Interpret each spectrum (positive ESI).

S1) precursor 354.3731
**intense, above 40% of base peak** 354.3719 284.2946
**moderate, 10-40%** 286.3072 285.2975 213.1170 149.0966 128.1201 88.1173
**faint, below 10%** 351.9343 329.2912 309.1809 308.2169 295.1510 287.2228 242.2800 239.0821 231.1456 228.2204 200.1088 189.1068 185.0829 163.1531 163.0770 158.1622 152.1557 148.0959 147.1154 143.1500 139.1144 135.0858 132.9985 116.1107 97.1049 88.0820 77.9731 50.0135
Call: Tentative composition C23H48NO+. RT 10.4 min.

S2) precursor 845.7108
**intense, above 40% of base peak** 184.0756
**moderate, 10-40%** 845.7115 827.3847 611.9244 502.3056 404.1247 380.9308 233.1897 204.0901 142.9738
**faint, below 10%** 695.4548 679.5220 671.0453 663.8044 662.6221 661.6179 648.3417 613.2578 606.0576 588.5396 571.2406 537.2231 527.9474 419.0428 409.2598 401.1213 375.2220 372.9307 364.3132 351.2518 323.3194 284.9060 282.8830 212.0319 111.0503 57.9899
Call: A weak lead: PC O-40:2, C48H94NO7P, [M+NH4]+. RT 8.6 min.
Annotated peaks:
  142.9738 = CH4O6P+
  184.0756 = C12H10NO+
  212.0319 = C5H11NO6P+
  233.1897 = C16H25O+
  351.2518 = C21H35O4+
  845.7115 = C48H98N2O7P+ (precursor)

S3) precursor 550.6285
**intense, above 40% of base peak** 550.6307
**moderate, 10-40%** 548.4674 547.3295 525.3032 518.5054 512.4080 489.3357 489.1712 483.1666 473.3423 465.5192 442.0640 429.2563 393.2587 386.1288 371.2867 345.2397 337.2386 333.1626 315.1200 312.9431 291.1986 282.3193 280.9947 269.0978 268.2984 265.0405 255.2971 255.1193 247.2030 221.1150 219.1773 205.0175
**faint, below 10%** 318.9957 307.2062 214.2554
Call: Tentative composition C38H80N+. Some main peaks are unassigned, so the spectrum may be mixed. RT 11.9 min.

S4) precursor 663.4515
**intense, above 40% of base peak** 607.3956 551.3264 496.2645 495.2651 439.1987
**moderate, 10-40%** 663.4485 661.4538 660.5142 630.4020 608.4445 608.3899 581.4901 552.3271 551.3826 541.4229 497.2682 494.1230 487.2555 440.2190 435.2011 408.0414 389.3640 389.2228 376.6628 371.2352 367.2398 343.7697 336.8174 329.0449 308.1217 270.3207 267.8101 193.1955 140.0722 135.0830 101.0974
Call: [M+H]+ of C42H63O4P; a weak lead is Tris(2,4-di-tert-butylphenyl)phosphate, CC(C)(C)c1ccc(OP(=O)(Oc2ccc(C(C)(C)C)cc2C(C)(C)C)Oc2ccc(C(C)(C)C)cc2C(C)(C)C)c(C(C)(C)C)c1 or something close to it. Some main peaks are unassigned, so the spectrum may be mixed. RT 10.5 min.

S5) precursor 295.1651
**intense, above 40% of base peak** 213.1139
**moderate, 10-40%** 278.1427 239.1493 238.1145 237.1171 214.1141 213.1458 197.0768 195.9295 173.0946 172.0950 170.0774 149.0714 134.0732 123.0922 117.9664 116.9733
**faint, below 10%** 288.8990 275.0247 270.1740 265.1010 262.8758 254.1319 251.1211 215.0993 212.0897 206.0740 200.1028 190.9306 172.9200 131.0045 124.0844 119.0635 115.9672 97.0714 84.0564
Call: By mass alone: 123.0922 C7H11N2+. Tentative formulas, best first: C15H23N2O4+, score 0.10. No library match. RT 13.3 min.

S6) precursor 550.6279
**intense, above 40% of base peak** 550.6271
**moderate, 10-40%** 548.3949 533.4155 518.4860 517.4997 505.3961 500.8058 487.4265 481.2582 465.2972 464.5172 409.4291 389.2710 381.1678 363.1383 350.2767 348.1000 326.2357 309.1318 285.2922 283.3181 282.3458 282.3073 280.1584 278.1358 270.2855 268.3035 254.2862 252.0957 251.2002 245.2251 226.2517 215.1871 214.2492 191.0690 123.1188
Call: Tentative composition C38H80N+. Some main peaks are unassigned, so the spectrum may be mixed. RT 10.8 min.

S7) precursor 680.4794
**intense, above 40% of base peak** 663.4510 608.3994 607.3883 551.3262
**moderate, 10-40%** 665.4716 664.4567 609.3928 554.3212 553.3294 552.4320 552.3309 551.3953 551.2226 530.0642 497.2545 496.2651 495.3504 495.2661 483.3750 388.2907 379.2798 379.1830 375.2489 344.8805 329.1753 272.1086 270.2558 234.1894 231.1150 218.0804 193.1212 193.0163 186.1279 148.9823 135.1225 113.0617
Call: [M+NH4]+ of C42H63O4P; a weak lead is Tris(2,4-di-tert-butylphenyl)phosphate, CC(C)(C)c1ccc(OP(=O)(Oc2ccc(C(C)(C)C)cc2C(C)(C)C)Oc2ccc(C(C)(C)C)cc2C(C)(C)C)c(C(C)(C)C)c1 or something close to it. RT 10.5 min.

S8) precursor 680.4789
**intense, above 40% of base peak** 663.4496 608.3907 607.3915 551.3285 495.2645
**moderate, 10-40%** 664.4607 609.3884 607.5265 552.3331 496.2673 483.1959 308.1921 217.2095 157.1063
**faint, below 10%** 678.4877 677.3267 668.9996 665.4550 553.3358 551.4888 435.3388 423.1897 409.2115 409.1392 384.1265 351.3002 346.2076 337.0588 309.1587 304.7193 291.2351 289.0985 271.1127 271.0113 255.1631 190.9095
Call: [M+NH4]+ of C42H63O4P; a weak lead is Tris(2,4-di-tert-butylphenyl)phosphate, CC(C)(C)c1ccc(OP(=O)(Oc2ccc(C(C)(C)C)cc2C(C)(C)C)Oc2ccc(C(C)(C)C)cc2C(C)(C)C)c(C(C)(C)C)c1 or something close to it. RT 10.5 min.
Chance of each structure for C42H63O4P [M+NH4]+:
  Tris(2,4-di-tert-butylphenyl)phosphate, CC(C)(C)c1ccc(OP(=O)(Oc2ccc(C(C)(C)C)cc2C(C)(C)C)Oc2ccc(C(C)(C)C)cc2C(C)(C)C)c(C(C)(C)C)c1, p=0.43
  other, p=0.57
Annotated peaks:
  271.1127 = C20H15O+
  289.0985 = C16H18O3P+
  495.2645 = C30H40O4P+
  551.3285 = C34H48O4P+
  607.3915 = C38H56O4P+ loss of C4H11N
  664.4607 = C42H65O4P+•

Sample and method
Sample origin: Mus musculus
Instrument: maXis
This injection: blank or medium control
Run details: extract: methanol-water (7:3); method: C18 reverse phase, ESI positive, maXis impact HD; material: duodenum tissue
Title: GF vs. SPF Mouse Duodenum
